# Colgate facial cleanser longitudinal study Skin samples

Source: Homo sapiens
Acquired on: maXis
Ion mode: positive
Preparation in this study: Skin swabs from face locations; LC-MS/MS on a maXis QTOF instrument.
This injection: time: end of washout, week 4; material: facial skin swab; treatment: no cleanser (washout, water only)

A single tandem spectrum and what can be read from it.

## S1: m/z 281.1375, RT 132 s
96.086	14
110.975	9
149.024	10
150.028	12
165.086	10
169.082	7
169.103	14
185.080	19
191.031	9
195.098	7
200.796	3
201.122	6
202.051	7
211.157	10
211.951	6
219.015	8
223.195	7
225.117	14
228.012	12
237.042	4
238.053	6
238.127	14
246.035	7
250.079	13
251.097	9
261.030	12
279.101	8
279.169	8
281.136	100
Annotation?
Best ion formula, uncertain: C15H21O5+. Another ion of the same compound would help confirm this.
